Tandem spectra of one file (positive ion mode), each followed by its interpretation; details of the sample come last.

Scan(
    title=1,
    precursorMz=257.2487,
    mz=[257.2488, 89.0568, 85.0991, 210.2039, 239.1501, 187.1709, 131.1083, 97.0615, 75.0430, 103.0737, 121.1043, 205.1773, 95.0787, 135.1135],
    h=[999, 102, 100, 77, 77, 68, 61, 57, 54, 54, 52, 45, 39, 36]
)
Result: Assigned ions: 187.1709 C11H23O2+, 131.1083 C7H15O2+, 103.0737 C5H11O2+, 75.0430 C3H7O2+. Likely formula C16H32O2 ([M+H]+, ion C16H33O2+). RT = 10.3 min

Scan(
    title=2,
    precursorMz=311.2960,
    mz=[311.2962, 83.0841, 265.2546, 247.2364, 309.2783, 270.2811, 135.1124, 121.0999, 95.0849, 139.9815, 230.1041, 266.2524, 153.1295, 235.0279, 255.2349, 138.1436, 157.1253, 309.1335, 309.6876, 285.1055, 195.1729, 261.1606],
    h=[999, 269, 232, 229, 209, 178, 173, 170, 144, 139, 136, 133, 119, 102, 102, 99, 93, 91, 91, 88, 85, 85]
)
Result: Mass differences fit C2H6O to 265.2546, C4H8 to 255.2349. Main product ions: 265.2546 C18H33O+, 121.0999 C9H13+, 95.0849 C7H11+, 83.0841 C6H11+. Tentative composition C20H39O2+. RT = 10.3 min

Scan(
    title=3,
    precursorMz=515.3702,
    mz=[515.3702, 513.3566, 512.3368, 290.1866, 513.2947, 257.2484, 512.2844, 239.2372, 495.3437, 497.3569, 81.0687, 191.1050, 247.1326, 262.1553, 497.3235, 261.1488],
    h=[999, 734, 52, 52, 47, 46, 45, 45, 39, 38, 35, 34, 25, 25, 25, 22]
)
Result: Candidate ion formulas, none certain: C27H51N2O7+ (score 0.34, explains 78%). RT = 10.3 min

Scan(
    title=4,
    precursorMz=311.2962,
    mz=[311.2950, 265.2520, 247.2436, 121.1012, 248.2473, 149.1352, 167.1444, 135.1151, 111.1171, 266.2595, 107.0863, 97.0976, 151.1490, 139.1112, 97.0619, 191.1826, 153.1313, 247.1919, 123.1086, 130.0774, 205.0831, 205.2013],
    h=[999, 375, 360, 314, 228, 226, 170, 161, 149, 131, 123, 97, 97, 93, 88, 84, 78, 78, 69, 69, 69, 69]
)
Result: Mass differences fit C2H6O to 265.2520. Peaks explained: 265.2520 C18H33O+, 247.2436 C18H31+. Likely formula C20H38O2 ([M+H]+, ion C20H39O2+). RT = 10.3 min

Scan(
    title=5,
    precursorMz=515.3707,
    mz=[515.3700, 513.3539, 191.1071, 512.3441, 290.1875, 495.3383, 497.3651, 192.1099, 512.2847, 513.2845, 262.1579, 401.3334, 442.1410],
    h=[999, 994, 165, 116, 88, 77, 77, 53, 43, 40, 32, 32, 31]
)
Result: Tentative composition C30H52NaO5+. This spectrum alone may not be enough to confirm it. RT = 10.3 min

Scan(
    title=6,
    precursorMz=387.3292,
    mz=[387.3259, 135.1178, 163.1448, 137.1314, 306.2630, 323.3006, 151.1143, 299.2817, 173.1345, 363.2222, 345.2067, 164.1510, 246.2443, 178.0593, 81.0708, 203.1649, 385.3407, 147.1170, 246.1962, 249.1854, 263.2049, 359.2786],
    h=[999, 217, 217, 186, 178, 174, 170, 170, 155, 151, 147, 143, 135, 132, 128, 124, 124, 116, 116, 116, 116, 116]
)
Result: Tentative composition C26H43O2+. A better scan would help confirm this. RT = 10.3 min

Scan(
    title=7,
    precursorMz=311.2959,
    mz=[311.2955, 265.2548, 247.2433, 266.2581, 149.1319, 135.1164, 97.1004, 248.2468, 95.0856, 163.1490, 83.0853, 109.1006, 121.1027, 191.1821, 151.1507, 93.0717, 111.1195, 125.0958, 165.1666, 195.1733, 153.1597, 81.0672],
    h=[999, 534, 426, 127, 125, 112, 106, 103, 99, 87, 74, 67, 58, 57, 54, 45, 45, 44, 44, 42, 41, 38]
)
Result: Mass differences fit C2H6O to 265.2548. Tentatively the lipid FA 18:1 ethyl ester (C20H38O2, [M+H]+). RT = 10.3 min

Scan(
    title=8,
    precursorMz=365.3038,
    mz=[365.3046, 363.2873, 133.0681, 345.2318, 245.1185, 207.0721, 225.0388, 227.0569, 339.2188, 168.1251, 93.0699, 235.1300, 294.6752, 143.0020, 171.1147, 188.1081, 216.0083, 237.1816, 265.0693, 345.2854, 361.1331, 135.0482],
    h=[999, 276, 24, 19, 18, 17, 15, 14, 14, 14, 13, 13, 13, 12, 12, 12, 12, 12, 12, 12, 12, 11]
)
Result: Tentative composition C21H42NaO3+. A better scan would help confirm this. RT = 10.3 min

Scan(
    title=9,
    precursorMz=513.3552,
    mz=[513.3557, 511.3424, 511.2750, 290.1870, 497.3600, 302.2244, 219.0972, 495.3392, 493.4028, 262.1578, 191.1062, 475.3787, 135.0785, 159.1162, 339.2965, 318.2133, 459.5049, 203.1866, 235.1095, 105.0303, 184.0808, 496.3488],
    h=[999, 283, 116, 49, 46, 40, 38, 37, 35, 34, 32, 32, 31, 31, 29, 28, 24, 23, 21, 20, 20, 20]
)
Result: Tentative composition C30H50NaO5+. A better scan would help confirm this. RT = 10.3 min

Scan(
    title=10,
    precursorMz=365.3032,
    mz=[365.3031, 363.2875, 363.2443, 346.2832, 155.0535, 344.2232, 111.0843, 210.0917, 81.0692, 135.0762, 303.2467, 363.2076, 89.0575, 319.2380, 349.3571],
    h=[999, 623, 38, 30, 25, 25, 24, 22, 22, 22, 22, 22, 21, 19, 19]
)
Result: Ion formula C21H42NaO3+; adduct and structure open. This ion alone may not settle the call. RT = 10.3 min

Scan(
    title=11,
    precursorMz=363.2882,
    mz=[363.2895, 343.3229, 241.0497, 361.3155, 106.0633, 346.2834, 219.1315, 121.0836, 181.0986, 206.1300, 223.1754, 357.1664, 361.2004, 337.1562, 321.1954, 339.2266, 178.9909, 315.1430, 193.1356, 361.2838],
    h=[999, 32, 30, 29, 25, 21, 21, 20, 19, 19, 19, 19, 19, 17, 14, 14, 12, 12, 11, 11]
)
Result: Tentative composition C21H40NaO3+. This ion alone may not settle the call. RT = 10.4 min

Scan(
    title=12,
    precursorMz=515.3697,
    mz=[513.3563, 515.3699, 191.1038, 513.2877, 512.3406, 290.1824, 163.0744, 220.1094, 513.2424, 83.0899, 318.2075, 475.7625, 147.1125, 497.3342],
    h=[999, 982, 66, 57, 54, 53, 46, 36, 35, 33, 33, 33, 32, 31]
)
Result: Candidate ion formulas, none certain: C27H51N2O7+ (score 0.40, explains 72%). RT = 10.4 min

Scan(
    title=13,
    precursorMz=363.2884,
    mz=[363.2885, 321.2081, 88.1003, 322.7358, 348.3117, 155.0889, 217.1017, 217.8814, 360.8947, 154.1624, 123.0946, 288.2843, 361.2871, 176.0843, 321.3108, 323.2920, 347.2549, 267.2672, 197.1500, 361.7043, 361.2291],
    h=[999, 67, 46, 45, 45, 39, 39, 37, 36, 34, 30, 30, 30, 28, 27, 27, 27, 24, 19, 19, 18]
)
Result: Tentative composition C21H40NaO3+. This ion alone may not settle the call. RT = 10.4 min

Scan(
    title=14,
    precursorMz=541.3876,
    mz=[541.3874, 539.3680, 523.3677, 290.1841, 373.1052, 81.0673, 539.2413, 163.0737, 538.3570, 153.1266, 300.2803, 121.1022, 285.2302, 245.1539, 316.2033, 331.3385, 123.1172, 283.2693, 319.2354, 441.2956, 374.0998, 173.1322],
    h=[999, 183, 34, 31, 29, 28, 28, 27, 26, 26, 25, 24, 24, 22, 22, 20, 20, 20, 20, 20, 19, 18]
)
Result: By mass alone: 123.1172 C9H15+, 121.1022 C9H13+. RT = 10.4 min

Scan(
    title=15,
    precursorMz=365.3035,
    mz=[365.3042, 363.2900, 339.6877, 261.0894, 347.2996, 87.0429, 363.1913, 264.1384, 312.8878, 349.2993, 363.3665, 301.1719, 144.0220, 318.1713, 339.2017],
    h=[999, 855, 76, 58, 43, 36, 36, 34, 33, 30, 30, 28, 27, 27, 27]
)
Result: Ion formula C21H42NaO3+; adduct and structure open. This ion alone may not settle the call. RT = 10.4 min

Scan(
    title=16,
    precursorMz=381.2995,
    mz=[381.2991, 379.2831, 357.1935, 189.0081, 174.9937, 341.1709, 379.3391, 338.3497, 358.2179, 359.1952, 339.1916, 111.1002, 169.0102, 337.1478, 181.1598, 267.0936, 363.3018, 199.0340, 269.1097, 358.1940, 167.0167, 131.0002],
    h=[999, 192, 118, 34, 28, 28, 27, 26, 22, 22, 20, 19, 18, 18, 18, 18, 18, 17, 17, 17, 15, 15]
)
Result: Tentative composition C21H42NaO4+. A better scan would help confirm this. RT = 10.4 min

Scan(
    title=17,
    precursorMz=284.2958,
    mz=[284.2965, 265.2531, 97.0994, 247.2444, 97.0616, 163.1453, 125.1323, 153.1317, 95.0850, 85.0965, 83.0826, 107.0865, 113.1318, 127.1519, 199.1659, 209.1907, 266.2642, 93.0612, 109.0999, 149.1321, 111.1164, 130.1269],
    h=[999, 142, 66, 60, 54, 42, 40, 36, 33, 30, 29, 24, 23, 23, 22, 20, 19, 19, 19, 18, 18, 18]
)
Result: Assigned ions: 125.1323 C9H17+, 113.1318 C8H17+, 107.0865 C8H11+, 95.0850 C7H11+. Tentative composition C18H38NO+. RT = 10.4 min

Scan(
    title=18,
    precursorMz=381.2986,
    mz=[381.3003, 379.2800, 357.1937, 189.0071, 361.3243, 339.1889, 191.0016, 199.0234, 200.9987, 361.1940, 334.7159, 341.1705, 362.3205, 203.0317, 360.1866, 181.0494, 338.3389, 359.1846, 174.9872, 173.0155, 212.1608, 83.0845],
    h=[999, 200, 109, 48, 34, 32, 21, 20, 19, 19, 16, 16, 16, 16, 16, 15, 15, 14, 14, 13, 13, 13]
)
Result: Tentative composition C21H42NaO4+. A better scan would help confirm this. RT = 10.4 min

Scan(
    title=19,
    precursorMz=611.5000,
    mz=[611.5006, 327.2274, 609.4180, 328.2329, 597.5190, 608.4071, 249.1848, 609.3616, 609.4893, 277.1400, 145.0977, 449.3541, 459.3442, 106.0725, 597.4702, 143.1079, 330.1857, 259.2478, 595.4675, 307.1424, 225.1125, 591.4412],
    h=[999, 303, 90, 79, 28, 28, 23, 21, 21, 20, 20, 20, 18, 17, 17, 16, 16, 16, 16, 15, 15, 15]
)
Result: Tentative composition C38H68NaO4+. This ion alone may not settle the call. RT = 10.4 min

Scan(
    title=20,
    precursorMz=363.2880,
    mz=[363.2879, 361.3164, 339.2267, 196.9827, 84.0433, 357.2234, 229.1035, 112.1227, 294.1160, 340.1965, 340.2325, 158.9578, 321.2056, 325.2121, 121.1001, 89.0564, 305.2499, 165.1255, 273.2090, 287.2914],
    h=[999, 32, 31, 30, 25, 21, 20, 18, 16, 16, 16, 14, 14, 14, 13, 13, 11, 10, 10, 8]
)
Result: Tentative composition C21H40NaO3+. This ion alone may not settle the call. RT = 10.5 min

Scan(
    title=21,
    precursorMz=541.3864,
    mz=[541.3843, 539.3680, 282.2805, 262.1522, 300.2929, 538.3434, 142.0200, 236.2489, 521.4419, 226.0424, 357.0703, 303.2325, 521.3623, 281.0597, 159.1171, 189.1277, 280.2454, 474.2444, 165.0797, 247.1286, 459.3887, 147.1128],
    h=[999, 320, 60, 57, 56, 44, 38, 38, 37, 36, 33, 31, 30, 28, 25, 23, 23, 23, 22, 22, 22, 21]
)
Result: Candidate ion formulas, none certain: C29H53N2O7+ (score 0.10, explains 73%). RT = 10.5 min

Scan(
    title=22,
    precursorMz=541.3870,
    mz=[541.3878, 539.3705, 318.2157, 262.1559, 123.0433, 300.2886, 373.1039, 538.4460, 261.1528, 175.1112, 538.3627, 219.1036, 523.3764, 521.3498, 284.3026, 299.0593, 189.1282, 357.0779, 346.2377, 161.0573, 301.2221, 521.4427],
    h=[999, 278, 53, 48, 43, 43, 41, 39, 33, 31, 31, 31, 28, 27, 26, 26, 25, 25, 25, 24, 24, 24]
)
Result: Mass differences fit H2O to 523.3764. Candidate ion formulas, none certain: C29H53N2O7+ (score 0.27, explains 70%). RT = 10.5 min

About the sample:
Organism: Mus musculus
MS platform: maXis
Study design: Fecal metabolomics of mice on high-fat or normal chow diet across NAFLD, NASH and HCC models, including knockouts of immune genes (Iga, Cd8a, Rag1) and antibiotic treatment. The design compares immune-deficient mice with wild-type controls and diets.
Sample metadata: genotype: Cd8a knockout; time: 11 months; method: reverse phase C18, ESI positive, maXis Impact HD; extract: ethanol-water (9:1); material: feces; health: NASH, HCC, CD8KO; strain: C57Bl/6; antibiotics: none; treatment: high-fat diet
Dataset: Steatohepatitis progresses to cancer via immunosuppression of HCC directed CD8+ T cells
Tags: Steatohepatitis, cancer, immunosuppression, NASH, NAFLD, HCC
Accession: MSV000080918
